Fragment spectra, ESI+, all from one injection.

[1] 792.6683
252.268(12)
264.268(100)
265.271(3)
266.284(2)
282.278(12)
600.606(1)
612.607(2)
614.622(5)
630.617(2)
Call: Probably HexCer 42:2;O2, C48H91NO8, as [M+H-H2O]+. tR 1411 s.

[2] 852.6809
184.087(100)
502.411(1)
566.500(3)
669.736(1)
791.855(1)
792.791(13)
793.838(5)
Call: Probably PC O-42:4, C50H94NO7P, as [M+H]+. This scan alone may not settle the call. tR 1439 s.

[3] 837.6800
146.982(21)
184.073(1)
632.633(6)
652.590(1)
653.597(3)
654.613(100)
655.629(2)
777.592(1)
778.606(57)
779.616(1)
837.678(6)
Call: Probably SM 42:1;O2, C47H95N2O6P, as [M+Na]+. tR 1417 s.

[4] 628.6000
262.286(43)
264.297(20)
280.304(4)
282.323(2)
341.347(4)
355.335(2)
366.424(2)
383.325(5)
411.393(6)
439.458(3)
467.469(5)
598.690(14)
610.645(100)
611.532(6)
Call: The ion is C42H78NO2+. This scan alone may not settle the call. Much of the strong signal is not assigned to this ion. tR 1424 s.

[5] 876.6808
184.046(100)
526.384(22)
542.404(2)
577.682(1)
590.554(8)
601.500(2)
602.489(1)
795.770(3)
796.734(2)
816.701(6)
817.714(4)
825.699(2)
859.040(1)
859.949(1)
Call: Best ion formula, uncertain: C52H95NO7P+. This scan alone may not settle the call. tR 1426 s.

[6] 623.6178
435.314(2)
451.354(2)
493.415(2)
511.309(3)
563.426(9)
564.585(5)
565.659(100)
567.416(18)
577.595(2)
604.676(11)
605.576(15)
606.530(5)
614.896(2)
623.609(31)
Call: Reads as inorganic or metal-containing ion. This scan alone may not settle the call. tR 1373 s.

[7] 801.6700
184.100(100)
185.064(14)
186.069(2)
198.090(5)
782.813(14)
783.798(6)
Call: Best ion formula, uncertain: C46H92N2O6P+. The selected precursor is its M+2 isotope peak. tR 1381 s.

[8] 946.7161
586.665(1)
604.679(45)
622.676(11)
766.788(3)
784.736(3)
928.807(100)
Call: The ion is C52H100NO13+. This scan alone may not settle the call. Much of the strong signal is not assigned to this ion. tR 1387 s.

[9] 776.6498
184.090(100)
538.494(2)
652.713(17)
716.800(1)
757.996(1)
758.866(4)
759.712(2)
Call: Best ion formula, uncertain: C44H91NO7P+. This scan alone may not settle the call. tR 1434 s.

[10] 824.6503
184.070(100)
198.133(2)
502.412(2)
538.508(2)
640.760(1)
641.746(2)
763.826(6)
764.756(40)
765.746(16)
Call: The ion is C48H91NO7P+. This scan alone may not settle the call. tR 1378 s.

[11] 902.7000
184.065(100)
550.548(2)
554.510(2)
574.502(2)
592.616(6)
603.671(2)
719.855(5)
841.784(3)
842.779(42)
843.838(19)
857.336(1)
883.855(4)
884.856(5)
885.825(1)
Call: Best ion formula, uncertain: C54H97NO7P+. This scan alone may not settle the call. tR 1419 s.

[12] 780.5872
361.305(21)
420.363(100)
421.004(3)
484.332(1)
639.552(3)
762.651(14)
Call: Best ion formula, uncertain: C45H83NO7P+. This scan alone may not settle the call. tR 1386 s.

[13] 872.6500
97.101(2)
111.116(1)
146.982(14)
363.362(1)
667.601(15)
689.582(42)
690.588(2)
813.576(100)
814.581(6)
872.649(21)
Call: Ion C50H92NNaO7P+, likely [M+Na]+ of C50H92NO7P; structure open. Class: Glycerophospholipids. tR 1379 s.

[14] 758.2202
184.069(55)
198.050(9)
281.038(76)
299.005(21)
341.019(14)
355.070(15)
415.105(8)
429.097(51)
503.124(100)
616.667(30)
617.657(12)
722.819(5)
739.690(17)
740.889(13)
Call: Reads as siloxane background ion. This scan alone may not settle the call. tR 1374 s.

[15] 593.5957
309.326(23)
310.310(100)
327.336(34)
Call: Likely CCCCCCCCCCCCCCCCCC(=O)NCCNC(=O)CCCCCCCCCCCCCCCCC or a close isomer (C38H76N2O2, [M+H]+). Class: Fatty Acyls. tR 1439 s.
Possible structures for C38H76N2O2 [M+H]+ (probability): CCCCCCCCCCCCCCCCCC(=O)NCCNC(=O)CCCCCCCCCCCCCCCCC (0.75); other (0.25)

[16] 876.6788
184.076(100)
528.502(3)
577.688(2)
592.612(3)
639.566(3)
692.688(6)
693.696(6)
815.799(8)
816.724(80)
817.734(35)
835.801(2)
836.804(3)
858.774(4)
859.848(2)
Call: Best ion formula, uncertain: C52H95NO7P+. This scan alone may not settle the call. Much of the strong signal is not assigned to this ion. tR 1402 s.

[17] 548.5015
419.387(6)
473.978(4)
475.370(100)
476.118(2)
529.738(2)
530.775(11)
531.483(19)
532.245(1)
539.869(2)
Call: The ion is C35H66NO3+. This scan alone may not settle the call. Much of the strong signal is not assigned to this ion. tR 1410 s.

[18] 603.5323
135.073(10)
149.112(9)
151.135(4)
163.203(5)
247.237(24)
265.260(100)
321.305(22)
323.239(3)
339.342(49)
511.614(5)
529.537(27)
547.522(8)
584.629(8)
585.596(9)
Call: Best ion formula, uncertain: C39H71O4+. tR 1407 s.

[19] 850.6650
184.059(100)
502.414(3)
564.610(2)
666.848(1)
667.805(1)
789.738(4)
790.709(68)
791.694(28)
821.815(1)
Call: Best ion formula, uncertain: C50H93NO7P+. This scan alone may not settle the call. tR 1386 s.

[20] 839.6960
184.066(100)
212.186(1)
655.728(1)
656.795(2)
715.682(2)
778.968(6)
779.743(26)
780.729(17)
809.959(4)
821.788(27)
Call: Best ion formula, uncertain: C49H96N2O6P+. This scan alone may not settle the call. tR 1402 s.

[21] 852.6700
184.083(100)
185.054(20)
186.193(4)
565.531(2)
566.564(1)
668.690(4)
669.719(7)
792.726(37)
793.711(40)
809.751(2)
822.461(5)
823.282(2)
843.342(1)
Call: Best ion formula, uncertain: C50H93NO7P+. The selected precursor is its M+2 isotope peak. tR 1378 s.

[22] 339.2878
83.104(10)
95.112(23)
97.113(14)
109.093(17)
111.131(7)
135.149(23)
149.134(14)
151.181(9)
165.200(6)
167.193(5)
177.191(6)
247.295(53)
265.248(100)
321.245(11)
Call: The ion is C21H39O3+. This scan alone may not settle the call. Much of the strong signal is not assigned to this ion. tR 1407 s.

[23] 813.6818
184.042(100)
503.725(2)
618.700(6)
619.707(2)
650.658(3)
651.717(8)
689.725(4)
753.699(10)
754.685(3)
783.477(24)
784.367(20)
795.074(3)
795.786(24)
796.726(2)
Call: Probably SM 42:2;O2, C47H93N2O6P, as [M+H]+. This scan alone may not settle the call. tR 1430 s.

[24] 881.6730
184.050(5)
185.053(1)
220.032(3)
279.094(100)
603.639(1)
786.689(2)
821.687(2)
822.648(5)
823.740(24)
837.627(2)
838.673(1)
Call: Best ion formula, uncertain: C50H94N2O8P+. This scan alone may not settle the call. tR 1431 s.

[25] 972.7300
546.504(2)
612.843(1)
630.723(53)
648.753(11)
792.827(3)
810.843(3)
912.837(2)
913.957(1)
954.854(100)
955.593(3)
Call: Best ion formula, uncertain: C54H102NO13+. This scan alone may not settle the call. Much of the strong signal is not assigned to this ion. tR 1383 s.

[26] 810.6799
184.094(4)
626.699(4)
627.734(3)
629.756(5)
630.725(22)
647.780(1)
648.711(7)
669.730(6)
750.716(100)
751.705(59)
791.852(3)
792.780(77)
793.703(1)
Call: Best ion formula, uncertain: C48H92NO8+. This scan alone may not settle the call. Much of the strong signal is not assigned to this ion. tR 1412 s.

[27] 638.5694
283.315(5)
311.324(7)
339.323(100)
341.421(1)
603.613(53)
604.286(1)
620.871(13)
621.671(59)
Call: Best ion formula, uncertain: C39H76NO5+. This scan alone may not settle the call. Much of the strong signal is not assigned to this ion. tR 1404 s.

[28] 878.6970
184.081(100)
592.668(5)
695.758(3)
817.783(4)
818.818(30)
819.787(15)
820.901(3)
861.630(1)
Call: Best ion formula, uncertain: C52H97NO7P+. This scan alone may not settle the call. tR 1442 s.

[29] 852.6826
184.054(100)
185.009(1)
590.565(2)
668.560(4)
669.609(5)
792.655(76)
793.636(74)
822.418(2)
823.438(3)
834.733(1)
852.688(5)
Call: Best ion formula, uncertain: C50H95NO7P+. This scan alone may not settle the call. Much of the strong signal is not assigned to this ion. tR 1400 s.

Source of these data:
Sample origin: Homo sapiens
MS platform: LTQ Velos ETD
Sample: method: LC-MS/MS lipidomics, positive mode; material: blood plasma
Title: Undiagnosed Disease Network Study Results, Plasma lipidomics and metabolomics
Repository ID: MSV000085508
